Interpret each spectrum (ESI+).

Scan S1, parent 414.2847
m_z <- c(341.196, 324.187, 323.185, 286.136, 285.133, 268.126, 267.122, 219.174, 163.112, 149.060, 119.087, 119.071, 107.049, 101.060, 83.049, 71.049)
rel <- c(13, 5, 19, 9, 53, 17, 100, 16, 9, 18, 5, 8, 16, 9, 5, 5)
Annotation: The ion is C22H40NO6+. Some main peaks are unassigned, so the spectrum may be mixed. Elutes at 4.7 min.

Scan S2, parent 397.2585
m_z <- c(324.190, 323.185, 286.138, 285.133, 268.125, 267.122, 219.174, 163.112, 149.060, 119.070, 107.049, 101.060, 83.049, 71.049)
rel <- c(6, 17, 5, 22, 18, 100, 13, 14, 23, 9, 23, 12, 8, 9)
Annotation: Likely CC(C)(C)c1cc(CCC(=O)OCC(CO)(CO)CO)cc(C(C)(C)C)c1O (C22H36O6, [M+H]+). Elutes at 4.7 min.
Ranked candidates for C22H36O6 [M+H]+: CC(C)(C)c1cc(CCC(=O)OCC(CO)(CO)CO)cc(C(C)(C)C)c1O 71%; CC(C)(C)c1cc(CCC(=O)C(O)C(CO)(CO)CO)cc(C(C)(C)C)c1O 3%; none of these 26%
Peaks: m/z 71.049 C4H7O+; m/z 83.049 C5H7O+; m/z 101.060 C5H9O2+; m/z 107.049 C7H7O+ hydroxybenzyl; m/z 119.070 C5H11O3+ from *CC(CO)(CO)CO; m/z 149.060 C9H9O2+; m/z 163.112 C11H15O+; m/z 219.174 C15H23O+ from *Cc1cc(C(C)(C)C)c(O)c(C(C)(C)C)c1; m/z 267.122 C14H19O5+ (loss of C8H18O); m/z 285.133 C14H21O6+ (loss of C8H16); m/z 323.185 C18H27O5+ (loss of C4H10O)

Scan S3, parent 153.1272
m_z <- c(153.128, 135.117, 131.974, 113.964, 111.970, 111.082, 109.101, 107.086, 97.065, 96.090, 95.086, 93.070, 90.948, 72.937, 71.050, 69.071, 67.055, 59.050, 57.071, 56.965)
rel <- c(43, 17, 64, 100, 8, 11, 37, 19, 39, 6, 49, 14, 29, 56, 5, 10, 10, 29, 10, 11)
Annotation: The ion is C10H17O+. Elutes at 4.7 min.

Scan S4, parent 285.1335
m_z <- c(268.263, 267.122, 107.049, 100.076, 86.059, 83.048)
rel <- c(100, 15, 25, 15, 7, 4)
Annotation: The ion is C14H21O6+. This scan alone may not settle the call. Some main peaks are unassigned, so the spectrum may be mixed. Elutes at 4.7 min.

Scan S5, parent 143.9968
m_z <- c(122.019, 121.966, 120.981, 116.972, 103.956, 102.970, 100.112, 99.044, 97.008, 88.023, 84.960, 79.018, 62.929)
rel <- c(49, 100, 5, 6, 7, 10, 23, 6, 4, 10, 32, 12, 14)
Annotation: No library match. No confident formula. By mass alone: 79.018 C5H3O+. Elutes at 4.8 min.

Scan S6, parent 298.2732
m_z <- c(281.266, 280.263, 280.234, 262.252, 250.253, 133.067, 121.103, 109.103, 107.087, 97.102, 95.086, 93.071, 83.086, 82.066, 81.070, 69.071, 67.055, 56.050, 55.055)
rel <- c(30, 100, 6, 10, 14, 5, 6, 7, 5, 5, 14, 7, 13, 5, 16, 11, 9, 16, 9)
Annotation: A weak lead: SPB 18:2;O2, C18H35NO2, [M+H]+. Elutes at 4.8 min.
Peaks: m/z 55.055 C4H7+; m/z 56.050 C3H6N+; m/z 67.055 C5H7+; m/z 69.071 C5H9+; m/z 81.070 C6H9+; m/z 82.066 C5H8N+; m/z 83.086 C6H11+; m/z 93.071 C7H9+; m/z 95.086 C7H11+; m/z 97.102 C7H13+; m/z 107.087 C8H11+ (loss of C10H25NO2); m/z 250.253 C17H32N+ (loss of CH4O2); m/z 262.252 C18H32N+ (loss of 2 H2O); m/z 280.263 C18H34NO+ (loss of H2O)

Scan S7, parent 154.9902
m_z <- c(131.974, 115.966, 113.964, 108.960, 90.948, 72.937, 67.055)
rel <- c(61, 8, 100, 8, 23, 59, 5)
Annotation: Likely inorganic or metal-containing ion. Elutes at 4.8 min.

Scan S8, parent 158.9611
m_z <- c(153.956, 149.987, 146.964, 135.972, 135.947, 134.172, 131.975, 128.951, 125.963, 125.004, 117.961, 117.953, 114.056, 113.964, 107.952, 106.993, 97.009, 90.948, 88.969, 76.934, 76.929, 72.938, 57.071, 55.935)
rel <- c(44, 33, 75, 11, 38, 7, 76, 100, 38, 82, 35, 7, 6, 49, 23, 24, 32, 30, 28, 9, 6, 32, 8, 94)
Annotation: Likely inorganic or metal-containing ion. Elutes at 4.8 min.

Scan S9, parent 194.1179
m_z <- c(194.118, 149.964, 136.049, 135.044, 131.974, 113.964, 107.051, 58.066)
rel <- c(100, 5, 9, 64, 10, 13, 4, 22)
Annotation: Likely formula C11H15NO2 ([M+H]+, ion C11H16NO2+). This scan alone may not settle the call. Elutes at 4.8 min.
Peaks: m/z 58.066 C3H8N+ (loss of C8H8O2); m/z 135.044 C8H7O2+ (loss of C3H9N); m/z 194.118 C11H16NO2+ precursor

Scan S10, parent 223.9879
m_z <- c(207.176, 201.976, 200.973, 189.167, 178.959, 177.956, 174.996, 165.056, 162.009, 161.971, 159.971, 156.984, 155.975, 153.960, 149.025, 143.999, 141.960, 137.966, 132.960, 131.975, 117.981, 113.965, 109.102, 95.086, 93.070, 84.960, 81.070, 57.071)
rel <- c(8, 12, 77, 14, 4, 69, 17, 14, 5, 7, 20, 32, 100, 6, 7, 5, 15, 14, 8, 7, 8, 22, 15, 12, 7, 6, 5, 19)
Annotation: Likely inorganic or metal-containing ion. Elutes at 4.8 min.

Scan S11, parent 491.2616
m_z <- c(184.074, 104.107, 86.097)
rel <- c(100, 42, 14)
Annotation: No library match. No confident formula. By mass alone: 104.107 C5H14NO+, 86.097 C5H12N+. Elutes at 4.8 min.

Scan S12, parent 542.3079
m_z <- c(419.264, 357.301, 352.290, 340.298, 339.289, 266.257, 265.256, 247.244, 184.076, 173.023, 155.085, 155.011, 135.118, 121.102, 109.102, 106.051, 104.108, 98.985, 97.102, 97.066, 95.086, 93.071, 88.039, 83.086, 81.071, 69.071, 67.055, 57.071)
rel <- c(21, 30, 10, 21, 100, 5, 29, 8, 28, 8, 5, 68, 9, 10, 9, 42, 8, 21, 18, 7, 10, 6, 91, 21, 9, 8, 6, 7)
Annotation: A weak lead: LPS 18:0;O, C24H48NO10P, [M+H]+. Elutes at 4.8 min.
Peaks: m/z 57.071 C4H9+; m/z 67.055 C5H7+; m/z 69.071 C5H9+; m/z 81.071 C6H9+; m/z 83.086 C6H11+; m/z 88.039 C3H6NO2+; m/z 93.071 C7H9+; m/z 95.086 C7H11+; m/z 97.066 C6H9O+; m/z 97.102 C7H13+; m/z 98.985 H4O4P+; m/z 104.108 C5H14NO+; m/z 106.051 C3H8NO3+; m/z 109.102 C8H13+; m/z 121.102 C9H13+; m/z 155.011 C3H8O5P+; m/z 155.085 C12H11+; m/z 184.076 C12H10NO+; m/z 339.289 C21H39O3+; m/z 357.301 C21H41O4+ (loss of C3H8NO6P)

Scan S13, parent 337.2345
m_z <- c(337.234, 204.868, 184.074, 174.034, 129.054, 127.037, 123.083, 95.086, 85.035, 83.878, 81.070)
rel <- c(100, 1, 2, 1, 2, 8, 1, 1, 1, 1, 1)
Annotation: Ion formula probably C18H34NaO4+. Elutes at 4.8 min.
Ranked candidates for C18H34O4 [M+Na]+: 1-O-methyl 6-O-undecyl hexanedioate, CCCCCCCCCCCOC(=O)CCCCC(=O)OC 11%; none of these 89%
Peaks: m/z 81.070 C6H9+; m/z 95.086 C7H11+; m/z 127.037 C4H8NaO3+; m/z 129.054 C6H9O3+; m/z 337.234 C18H34NaO4+ precursor

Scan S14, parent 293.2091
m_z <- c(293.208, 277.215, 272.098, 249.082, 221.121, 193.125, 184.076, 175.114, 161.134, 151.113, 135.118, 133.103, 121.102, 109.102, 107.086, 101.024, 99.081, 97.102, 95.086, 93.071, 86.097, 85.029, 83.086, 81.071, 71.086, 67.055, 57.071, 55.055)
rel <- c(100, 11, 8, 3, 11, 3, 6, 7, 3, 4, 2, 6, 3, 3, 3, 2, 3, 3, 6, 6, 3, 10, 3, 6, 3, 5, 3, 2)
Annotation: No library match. No confident formula. By mass alone: 109.102 C8H13+, 101.024 C4H5O3+, 99.081 C6H11O+, 97.102 C7H13+, 95.086 C7H11+, 93.071 C7H9+, 86.097 C5H12N+, 85.029 C4H5O2+, 83.086 C6H11+, 81.071 C6H9+, 71.086 C5H11+, 67.055 C5H7+, 57.071 C4H9+, 55.055 C4H7+. Elutes at 4.9 min.

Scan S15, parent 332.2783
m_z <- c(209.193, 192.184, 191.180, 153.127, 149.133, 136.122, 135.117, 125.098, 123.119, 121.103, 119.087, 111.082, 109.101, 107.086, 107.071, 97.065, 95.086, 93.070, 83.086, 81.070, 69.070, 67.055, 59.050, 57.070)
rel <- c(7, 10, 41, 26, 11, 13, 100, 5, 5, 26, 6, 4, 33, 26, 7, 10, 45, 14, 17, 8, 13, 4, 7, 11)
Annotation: Likely formula C18H34O4 ([M+NH4]+, ion C18H38NO4+). Elutes at 4.9 min.
Ranked candidates for C18H34O4 [M+NH4]+: CC(C)CC(C)(C#CC(C)(CC(C)C)OCCO)OCCO 29%; none of these 71%
Peaks: m/z 57.070 C4H9+; m/z 59.050 C3H7O+; m/z 67.055 C5H7+; m/z 69.070 C5H9+; m/z 81.070 C6H9+; m/z 83.086 C6H11+; m/z 93.070 C7H9+; m/z 95.086 C7H11+; m/z 97.065 C6H9O+; m/z 107.071 C4H11O3+; m/z 107.086 C8H11+; m/z 109.101 C8H13+; m/z 135.117 C10H15+ (loss of C8H23NO4); m/z 149.133 C11H17+ (loss of C7H21NO4); m/z 153.127 C10H17O+ (loss of C8H21NO3)

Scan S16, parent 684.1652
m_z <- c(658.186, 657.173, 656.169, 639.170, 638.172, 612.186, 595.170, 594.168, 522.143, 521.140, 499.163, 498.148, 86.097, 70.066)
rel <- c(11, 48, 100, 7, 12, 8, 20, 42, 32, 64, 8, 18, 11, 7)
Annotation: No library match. No confident formula. Mass differences fit CO to 656.169. By mass alone: 86.097 C5H12N+, 70.066 C4H8N+. Elutes at 4.9 min.

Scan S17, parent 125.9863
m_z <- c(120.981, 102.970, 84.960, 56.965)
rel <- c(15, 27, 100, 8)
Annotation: Reads as calcium adduct ion (CaC3H4NO2+). Elutes at 4.9 min.

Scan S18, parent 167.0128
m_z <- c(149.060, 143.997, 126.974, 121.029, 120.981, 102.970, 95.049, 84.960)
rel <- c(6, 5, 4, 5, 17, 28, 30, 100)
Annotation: Likely inorganic or metal-containing ion. Elutes at 4.9 min.

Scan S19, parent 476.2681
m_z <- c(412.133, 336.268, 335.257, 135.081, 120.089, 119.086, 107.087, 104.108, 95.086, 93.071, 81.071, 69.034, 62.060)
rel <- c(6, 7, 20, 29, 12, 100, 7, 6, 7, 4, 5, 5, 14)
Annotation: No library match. No confident formula. By mass alone: 119.086 C9H11+, 107.087 C8H11+, 104.108 C5H14NO+, 95.086 C7H11+, 81.071 C6H9+, 69.034 C4H5O+, 62.060 C2H8NO+. Elutes at 5.0 min.

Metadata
Source: Mus musculus
Acquired on: Q-Exactive
Preparation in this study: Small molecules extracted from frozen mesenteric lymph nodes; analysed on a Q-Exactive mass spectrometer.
Time: 4 weeks
Treatment: room air control
Latitude and longitude as deposited: 32.84 N, 117.26 W
Material: mesenteric lymph node
Medium: high-fat diet
Genotype: LDLR knockout
Data set: Mouse Mesenteric Lymph Node Metabolites
Keywords: Mouse, Lymph Node
